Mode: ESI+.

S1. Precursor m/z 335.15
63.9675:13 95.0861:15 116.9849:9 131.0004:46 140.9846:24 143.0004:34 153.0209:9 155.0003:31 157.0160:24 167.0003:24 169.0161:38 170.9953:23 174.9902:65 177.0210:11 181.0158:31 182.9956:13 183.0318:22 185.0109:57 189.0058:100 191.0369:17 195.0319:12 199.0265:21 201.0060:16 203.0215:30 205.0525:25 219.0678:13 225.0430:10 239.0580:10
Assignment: Reads as nickel adduct ion (NiC16H27N3O+). Estimated probability 0.84. tR 6.7 min.

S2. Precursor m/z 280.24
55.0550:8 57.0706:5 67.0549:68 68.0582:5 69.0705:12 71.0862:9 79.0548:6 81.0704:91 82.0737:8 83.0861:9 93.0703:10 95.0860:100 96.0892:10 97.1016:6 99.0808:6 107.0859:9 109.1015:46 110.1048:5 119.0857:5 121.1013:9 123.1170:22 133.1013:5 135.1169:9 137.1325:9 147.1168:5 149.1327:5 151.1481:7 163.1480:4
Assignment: By mass alone: 151.1481 C11H19+, 149.1327 C11H17+, 137.1325 C10H17+, 123.1170 C9H15+, 109.1015 C8H13+, 107.0859 C8H11+, 99.0808 C6H11O+, 97.1016 C7H13+, 95.0860 C7H11+, 93.0703 C7H9+, 83.0861 C6H11+, 81.0704 C6H9+, 79.0548 C6H7+, 71.0862 C5H11+, 69.0705 C5H9+, 67.0549 C5H7+, 55.0550 C4H7+. Formula: undetermined. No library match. tR 6.8 min.

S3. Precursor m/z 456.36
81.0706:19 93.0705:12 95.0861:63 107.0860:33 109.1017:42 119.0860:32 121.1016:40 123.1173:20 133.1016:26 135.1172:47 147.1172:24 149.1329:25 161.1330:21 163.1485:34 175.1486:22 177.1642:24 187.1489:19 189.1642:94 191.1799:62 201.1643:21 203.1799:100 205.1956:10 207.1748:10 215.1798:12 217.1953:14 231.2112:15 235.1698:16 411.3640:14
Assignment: By mass alone: 163.1485 C12H19+, 161.1330 C12H17+, 149.1329 C11H17+, 123.1173 C9H15+, 119.0860 C9H11+, 109.1017 C8H13+, 107.0860 C8H11+, 95.0861 C7H11+, 93.0705 C7H9+, 81.0706 C6H9+. Formula: undetermined. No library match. tR 6.8 min.

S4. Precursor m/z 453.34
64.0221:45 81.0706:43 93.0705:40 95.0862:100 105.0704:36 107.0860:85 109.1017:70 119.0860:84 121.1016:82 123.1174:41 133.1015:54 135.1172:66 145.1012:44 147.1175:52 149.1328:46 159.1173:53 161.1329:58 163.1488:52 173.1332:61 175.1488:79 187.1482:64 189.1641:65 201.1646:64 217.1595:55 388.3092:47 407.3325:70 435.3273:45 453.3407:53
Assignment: By mass alone: 173.1332 C13H17+, 163.1488 C12H19+, 161.1329 C12H17+, 159.1173 C12H15+, 149.1328 C11H17+, 123.1174 C9H15+, 119.0860 C9H11+, 109.1017 C8H13+, 107.0860 C8H11+, 105.0704 C8H9+, 95.0862 C7H11+, 93.0705 C7H9+, 81.0706 C6H9+. Formula: undetermined. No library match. tR 6.8 min.

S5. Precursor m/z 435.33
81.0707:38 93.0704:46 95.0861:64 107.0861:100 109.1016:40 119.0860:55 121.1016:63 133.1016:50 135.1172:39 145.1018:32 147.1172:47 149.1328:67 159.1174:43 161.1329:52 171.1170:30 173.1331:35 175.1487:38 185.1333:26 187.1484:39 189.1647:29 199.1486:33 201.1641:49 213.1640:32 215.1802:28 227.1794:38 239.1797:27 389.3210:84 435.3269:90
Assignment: By mass alone: 173.1331 C13H17+, 171.1170 C13H15+, 161.1329 C12H17+, 159.1174 C12H15+, 149.1328 C11H17+, 119.0860 C9H11+, 109.1016 C8H13+, 107.0861 C8H11+, 95.0861 C7H11+, 93.0704 C7H9+. Formula: undetermined. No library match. tR 6.8 min.

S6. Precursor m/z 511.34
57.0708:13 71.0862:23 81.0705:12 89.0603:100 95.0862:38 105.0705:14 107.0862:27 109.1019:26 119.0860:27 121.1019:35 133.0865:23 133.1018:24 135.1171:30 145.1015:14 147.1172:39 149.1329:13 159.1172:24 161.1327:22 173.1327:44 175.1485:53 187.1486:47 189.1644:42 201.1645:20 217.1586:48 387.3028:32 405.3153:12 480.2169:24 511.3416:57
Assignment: By mass alone: 173.1327 C13H17+, 161.1327 C12H17+, 159.1172 C12H15+, 149.1329 C11H17+, 119.0860 C9H11+, 109.1019 C8H13+, 107.0862 C8H11+, 105.0705 C8H9+, 95.0862 C7H11+, 89.0603 C4H9O2+, 81.0705 C6H9+, 71.0862 C5H11+. Formula: undetermined. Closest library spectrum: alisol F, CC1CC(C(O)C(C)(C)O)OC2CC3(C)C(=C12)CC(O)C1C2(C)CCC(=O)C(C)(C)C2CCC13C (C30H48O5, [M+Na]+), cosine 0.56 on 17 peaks; too weak to name it. tR 6.8 min.

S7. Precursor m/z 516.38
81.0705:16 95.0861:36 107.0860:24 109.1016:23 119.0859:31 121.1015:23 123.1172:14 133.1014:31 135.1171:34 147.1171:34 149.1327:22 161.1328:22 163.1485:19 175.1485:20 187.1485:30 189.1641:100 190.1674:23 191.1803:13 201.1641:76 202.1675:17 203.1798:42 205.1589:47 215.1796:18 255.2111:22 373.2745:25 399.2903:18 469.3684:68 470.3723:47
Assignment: By mass alone: 163.1485 C12H19+, 161.1328 C12H17+, 149.1327 C11H17+, 123.1172 C9H15+, 119.0859 C9H11+, 109.1016 C8H13+, 107.0860 C8H11+, 95.0861 C7H11+, 81.0705 C6H9+. Formula: undetermined. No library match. tR 6.8 min.

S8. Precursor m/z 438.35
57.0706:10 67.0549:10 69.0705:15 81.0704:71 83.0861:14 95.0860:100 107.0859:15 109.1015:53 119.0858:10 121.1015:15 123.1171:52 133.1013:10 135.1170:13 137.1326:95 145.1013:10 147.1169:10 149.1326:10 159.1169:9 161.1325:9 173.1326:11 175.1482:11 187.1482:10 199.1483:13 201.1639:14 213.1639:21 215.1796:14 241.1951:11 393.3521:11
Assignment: By mass alone: 173.1326 C13H17+, 161.1325 C12H17+, 159.1169 C12H15+, 149.1326 C11H17+, 137.1326 C10H17+, 123.1171 C9H15+, 119.0858 C9H11+, 109.1015 C8H13+, 107.0859 C8H11+, 95.0860 C7H11+, 83.0861 C6H11+, 81.0704 C6H9+, 69.0705 C5H9+, 67.0549 C5H7+. Formula: undetermined. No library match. tR 6.8 min.

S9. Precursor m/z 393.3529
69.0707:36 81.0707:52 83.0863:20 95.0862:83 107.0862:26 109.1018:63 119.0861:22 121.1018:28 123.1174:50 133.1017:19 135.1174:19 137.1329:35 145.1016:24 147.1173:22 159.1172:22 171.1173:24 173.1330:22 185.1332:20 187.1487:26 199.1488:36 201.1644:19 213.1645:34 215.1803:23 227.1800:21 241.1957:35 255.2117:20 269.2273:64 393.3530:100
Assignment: By mass alone: 173.1330 C13H17+, 171.1173 C13H15+, 159.1172 C12H15+, 137.1329 C10H17+, 123.1174 C9H15+, 119.0861 C9H11+, 109.1018 C8H13+, 107.0862 C8H11+, 95.0862 C7H11+, 83.0863 C6H11+. Formula: undetermined. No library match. tR 6.8 min.

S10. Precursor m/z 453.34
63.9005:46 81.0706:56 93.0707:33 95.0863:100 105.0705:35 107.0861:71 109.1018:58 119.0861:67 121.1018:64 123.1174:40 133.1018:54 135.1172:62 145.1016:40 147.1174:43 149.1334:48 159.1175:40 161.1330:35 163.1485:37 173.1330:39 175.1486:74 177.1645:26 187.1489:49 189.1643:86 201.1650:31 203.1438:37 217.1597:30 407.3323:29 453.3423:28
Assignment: By mass alone: 173.1330 C13H17+, 163.1485 C12H19+, 161.1330 C12H17+, 159.1175 C12H15+, 123.1174 C9H15+, 119.0861 C9H11+, 109.1018 C8H13+, 107.0861 C8H11+, 105.0705 C8H9+, 95.0863 C7H11+, 81.0706 C6H9+. Formula: undetermined. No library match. tR 6.8 min.

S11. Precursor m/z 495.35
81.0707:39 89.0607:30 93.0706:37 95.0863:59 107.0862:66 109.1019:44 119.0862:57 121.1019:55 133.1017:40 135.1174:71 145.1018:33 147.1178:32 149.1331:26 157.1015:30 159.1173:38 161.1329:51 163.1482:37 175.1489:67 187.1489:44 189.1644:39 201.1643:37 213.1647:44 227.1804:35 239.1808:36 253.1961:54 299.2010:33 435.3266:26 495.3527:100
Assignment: By mass alone: 163.1482 C12H19+, 161.1329 C12H17+, 159.1173 C12H15+, 157.1015 C12H13+, 149.1331 C11H17+, 119.0862 C9H11+, 109.1019 C8H13+, 107.0862 C8H11+, 95.0863 C7H11+, 93.0706 C7H9+. Formula: undetermined. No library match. tR 6.8 min.

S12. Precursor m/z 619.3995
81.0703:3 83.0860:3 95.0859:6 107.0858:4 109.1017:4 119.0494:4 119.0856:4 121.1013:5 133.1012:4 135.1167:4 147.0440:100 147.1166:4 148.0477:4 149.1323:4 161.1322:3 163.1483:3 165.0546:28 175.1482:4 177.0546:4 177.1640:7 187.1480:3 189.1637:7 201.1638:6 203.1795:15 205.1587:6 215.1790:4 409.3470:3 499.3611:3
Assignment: By mass alone: 95.0859 C7H11+. Formula: undetermined. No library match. tR 6.9 min.

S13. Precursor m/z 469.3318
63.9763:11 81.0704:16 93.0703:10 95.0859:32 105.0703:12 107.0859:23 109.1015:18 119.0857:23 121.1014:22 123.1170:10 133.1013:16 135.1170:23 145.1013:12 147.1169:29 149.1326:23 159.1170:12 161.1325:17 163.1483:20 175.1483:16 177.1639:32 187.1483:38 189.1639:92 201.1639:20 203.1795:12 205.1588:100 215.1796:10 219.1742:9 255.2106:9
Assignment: By mass alone: 163.1483 C12H19+, 161.1325 C12H17+, 159.1170 C12H15+, 149.1326 C11H17+, 123.1170 C9H15+, 119.0857 C9H11+, 109.1015 C8H13+, 107.0859 C8H11+, 105.0703 C8H9+, 95.0859 C7H11+, 93.0703 C7H9+, 81.0704 C6H9+. Formula: undetermined. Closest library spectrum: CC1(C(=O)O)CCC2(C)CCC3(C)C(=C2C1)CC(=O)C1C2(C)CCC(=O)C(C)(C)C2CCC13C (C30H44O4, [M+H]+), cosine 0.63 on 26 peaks; too weak to name it. tR 6.9 min.

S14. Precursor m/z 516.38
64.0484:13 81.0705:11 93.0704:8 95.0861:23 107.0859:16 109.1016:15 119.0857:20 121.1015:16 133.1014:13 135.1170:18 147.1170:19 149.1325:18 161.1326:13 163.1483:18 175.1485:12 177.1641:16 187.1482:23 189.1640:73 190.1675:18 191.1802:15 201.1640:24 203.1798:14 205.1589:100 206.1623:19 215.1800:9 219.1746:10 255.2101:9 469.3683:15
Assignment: By mass alone: 163.1483 C12H19+, 161.1326 C12H17+, 149.1325 C11H17+, 119.0857 C9H11+, 109.1016 C8H13+, 107.0859 C8H11+, 95.0861 C7H11+, 93.0704 C7H9+, 81.0705 C6H9+. Formula: undetermined. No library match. tR 6.9 min.

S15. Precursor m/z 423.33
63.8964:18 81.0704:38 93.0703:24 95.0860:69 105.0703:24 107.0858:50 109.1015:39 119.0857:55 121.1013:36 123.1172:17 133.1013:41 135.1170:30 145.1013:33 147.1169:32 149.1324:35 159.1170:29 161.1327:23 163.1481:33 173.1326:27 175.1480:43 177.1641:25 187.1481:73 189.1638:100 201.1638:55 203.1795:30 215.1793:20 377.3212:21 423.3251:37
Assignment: By mass alone: 173.1326 C13H17+, 163.1481 C12H19+, 161.1327 C12H17+, 159.1170 C12H15+, 149.1324 C11H17+, 123.1172 C9H15+, 119.0857 C9H11+, 109.1015 C8H13+, 107.0858 C8H11+, 105.0703 C8H9+, 95.0860 C7H11+, 93.0703 C7H9+, 81.0704 C6H9+. Formula: undetermined. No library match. tR 6.9 min.

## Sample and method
Organism: Euphorbiaceae
Instrument: Q-Exactive Plus
Preparation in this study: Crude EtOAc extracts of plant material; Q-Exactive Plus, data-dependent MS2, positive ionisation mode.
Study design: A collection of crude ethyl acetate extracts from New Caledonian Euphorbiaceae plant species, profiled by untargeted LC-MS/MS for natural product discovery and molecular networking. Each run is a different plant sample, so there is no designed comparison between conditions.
Setting: New Caledonia
Material: plant crude extract
Method: Q-Exactive Plus, ddMS2, positive mode
Extract: ethyl acetate
Data set: New Caledonian Euphorbiaceae part1
Keywords: euphorbiaceae, new-caledonia
MassIVE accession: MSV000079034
